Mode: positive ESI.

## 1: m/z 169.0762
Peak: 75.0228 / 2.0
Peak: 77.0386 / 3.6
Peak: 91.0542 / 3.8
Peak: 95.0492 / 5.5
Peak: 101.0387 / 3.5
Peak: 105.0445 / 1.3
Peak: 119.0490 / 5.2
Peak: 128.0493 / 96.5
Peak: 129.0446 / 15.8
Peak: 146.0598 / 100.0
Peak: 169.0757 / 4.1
Probably not a sample metabolite as such: calcium adduct ion, CaC5H13N4+. Estimated probability 0.74. Retention time: 47 s.

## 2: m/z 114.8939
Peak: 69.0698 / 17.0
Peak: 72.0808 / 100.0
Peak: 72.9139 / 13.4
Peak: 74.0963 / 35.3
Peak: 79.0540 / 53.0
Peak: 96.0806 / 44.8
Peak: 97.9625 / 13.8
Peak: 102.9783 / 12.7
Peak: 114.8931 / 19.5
No confident match or formula. Retention time: 10 s.

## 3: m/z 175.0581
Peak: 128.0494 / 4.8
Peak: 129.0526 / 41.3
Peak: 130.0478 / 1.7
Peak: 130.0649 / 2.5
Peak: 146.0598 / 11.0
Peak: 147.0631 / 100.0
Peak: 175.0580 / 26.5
Ion formula C10H8NO2+; adduct and structure open. The selected precursor is its M+1 isotope peak. Retention time: 54 s.

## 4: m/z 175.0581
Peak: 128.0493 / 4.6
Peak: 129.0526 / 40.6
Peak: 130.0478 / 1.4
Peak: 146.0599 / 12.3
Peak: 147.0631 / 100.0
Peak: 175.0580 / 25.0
Ion formula C10H8NO2+; adduct and structure open. The selected precursor is its M+1 isotope peak. Retention time: 39 s.

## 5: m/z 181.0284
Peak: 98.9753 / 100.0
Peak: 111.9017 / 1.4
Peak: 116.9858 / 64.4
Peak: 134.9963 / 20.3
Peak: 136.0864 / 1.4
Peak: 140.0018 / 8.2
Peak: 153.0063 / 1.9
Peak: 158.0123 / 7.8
Probably not a sample metabolite as such: calcium adduct ion, CaC6H9N2O2+. Estimated probability 0.89. Retention time: 59 s.

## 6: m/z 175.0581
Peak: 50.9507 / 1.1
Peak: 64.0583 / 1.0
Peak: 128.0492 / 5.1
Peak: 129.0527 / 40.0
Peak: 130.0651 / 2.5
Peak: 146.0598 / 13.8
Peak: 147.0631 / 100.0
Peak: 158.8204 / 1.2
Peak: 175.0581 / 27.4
Ion formula C10H8NO2+; adduct and structure open. The selected precursor is its M+1 isotope peak. Retention time: 59 s.

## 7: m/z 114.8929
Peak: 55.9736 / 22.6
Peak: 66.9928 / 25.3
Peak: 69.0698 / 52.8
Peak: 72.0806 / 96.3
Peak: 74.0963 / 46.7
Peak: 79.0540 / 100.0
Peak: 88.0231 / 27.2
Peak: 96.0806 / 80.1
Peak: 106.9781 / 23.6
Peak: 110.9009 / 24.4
No confident match or formula. Retention time: 22 s.

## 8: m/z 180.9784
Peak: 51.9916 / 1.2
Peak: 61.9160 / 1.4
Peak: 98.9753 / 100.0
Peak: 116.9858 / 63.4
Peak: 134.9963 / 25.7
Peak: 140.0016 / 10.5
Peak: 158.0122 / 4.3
Reads as inorganic or metal-containing ion. Estimated probability 0.80. Retention time: 53 s.

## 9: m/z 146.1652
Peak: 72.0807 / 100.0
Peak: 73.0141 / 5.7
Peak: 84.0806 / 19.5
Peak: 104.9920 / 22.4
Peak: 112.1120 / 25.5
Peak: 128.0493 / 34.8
[M+H]+ of C7H19N3: spermidine, NCCCCNCCCN. Retention time: 51 s.

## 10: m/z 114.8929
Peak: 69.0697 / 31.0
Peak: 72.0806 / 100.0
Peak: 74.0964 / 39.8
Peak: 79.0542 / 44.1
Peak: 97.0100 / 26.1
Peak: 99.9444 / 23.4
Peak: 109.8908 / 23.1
Not annotated. Retention time: 12 s.

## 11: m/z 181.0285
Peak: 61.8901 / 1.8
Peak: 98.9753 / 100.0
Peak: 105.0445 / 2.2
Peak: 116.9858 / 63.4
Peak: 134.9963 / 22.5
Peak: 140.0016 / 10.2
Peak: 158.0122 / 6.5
Probably not a sample metabolite as such: calcium adduct ion, CaC6H9N2O2+. Estimated probability 0.89. Retention time: 43 s.

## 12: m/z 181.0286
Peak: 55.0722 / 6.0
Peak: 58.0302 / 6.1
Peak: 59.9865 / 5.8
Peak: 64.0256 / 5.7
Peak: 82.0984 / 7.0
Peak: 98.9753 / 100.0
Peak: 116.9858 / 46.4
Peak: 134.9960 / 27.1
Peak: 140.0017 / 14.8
Probably not a sample metabolite as such: calcium adduct ion, CaC6H9N2O2+. Estimated probability 0.89. Retention time: 33 s.

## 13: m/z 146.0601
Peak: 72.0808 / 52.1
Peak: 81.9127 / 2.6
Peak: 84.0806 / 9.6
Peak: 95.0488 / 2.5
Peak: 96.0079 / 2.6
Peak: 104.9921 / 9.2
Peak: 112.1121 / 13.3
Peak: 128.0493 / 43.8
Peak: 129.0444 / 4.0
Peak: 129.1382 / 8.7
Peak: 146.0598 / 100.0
Ion formula C9H8NO+; adduct and structure open. Retention time: 48 s.

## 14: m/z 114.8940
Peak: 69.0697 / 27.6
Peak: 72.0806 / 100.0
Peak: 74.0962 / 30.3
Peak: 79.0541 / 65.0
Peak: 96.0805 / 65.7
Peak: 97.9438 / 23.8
Unassigned. Retention time: 20 s.

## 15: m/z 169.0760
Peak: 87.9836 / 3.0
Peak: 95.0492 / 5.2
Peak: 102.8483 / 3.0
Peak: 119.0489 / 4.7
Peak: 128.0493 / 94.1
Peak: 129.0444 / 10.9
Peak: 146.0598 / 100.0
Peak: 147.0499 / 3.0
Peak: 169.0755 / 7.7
Probably not a sample metabolite as such: calcium adduct ion, CaC5H13N4+. Estimated probability 0.74. Retention time: 57 s.

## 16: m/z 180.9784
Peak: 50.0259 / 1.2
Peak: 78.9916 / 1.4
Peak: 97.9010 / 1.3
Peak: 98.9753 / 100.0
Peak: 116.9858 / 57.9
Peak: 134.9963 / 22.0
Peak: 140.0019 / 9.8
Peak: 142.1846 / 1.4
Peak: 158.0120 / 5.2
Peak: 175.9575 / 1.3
Reads as inorganic or metal-containing ion. Estimated probability 0.80. Retention time: 58 s.

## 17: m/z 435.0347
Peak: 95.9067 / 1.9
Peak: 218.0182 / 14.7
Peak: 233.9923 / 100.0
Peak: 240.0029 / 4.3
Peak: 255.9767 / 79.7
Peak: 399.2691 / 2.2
Ranked ion formulas (unconfirmed): C18H16ClN4O3S2+, score 0.15. Retention time: 47 s.

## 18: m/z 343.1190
Peak: 103.0743 / 1.4
Peak: 110.1142 / 1.5
Peak: 145.0518 / 2.5
Peak: 148.9981 / 1.7
Peak: 155.0600 / 14.5 [C10H7N2+ (loss of C10H8N2O2)]
Peak: 156.0678 / 4.8
Peak: 157.0757 / 6.7 [C10H9N2+ (loss of C10H6N2O2)]
Peak: 171.0550 / 100.0 [C10H7N2O+ (loss of C10H8N2O)]
Peak: 172.0629 / 40.4 [C10H8N2O+•]
Peak: 173.0707 / 84.3 [C10H9N2O+ (loss of C10H6N2O)]
Peak: 223.1785 / 1.5
Peak: 325.1071 / 1.6
Peak: 332.9406 / 1.5
Peak: 343.1183 / 3.5 [C20H15N4O2+ (precursor)]
Tentative composition C20H15N4O2+. Estimated probability 0.65. Retention time: 45 s.
Candidates for C20H14N4O2 [M+H]+, with the chance of each: Oc1ccc(C=NN=Cc2ccc(O)c3ncccc23)c2cccnc12: 37% | Oc1cccc2ccc(C=NN=Cc3ccc4cccc(O)c4n3)nc12: 18% | something else: 45%

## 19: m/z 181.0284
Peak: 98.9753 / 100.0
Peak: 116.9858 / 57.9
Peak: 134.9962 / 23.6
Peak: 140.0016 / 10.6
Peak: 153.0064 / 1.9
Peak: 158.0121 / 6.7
Probably not a sample metabolite as such: calcium adduct ion, CaC6H9N2O2+. Estimated probability 0.89. Retention time: 48 s.

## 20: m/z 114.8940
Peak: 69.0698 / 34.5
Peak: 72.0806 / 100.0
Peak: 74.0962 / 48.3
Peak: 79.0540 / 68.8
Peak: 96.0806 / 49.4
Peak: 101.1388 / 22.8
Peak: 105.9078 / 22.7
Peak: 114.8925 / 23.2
No confident match or formula. Retention time: 15 s.

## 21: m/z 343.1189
Peak: 96.9968 / 1.8
Peak: 104.8720 / 1.9
Peak: 145.0517 / 2.6
Peak: 146.0594 / 3.0
Peak: 149.8596 / 1.7
Peak: 155.0600 / 10.8 [C10H7N2+ (loss of C10H8N2O2)]
Peak: 156.0679 / 4.3
Peak: 157.0757 / 5.0 [C10H9N2+ (loss of C10H6N2O2)]
Peak: 171.0550 / 100.0 [C10H7N2O+ (loss of C10H8N2O)]
Peak: 172.0629 / 40.4 [C10H8N2O+•]
Peak: 173.0706 / 91.8 [C10H9N2O+ (loss of C10H6N2O)]
Peak: 272.9617 / 1.9
Peak: 343.1183 / 3.5 [C20H15N4O2+ (precursor)]
Tentative composition C20H15N4O2+. Estimated probability 0.65. Retention time: 50 s.
Candidates for C20H14N4O2 [M+H]+, with the chance of each: Oc1ccc(C=NN=Cc2ccc(O)c3ncccc23)c2cccnc12: 37% | Oc1cccc2ccc(C=NN=Cc3ccc4cccc(O)c4n3)nc12: 18% | something else: 45%

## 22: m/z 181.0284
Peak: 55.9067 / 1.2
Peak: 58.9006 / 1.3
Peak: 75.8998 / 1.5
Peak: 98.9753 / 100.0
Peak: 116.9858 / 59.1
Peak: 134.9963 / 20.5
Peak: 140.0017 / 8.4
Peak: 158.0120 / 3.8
Probably not a sample metabolite as such: calcium adduct ion, CaC6H9N2O2+. Estimated probability 0.89. Retention time: 54 s.

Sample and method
MS platform: Thermo Fusion
Run type: standard
Material: metabolite standards
Method: positive ion mode
Title: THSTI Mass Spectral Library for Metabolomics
Keywords: metabolomics, standards
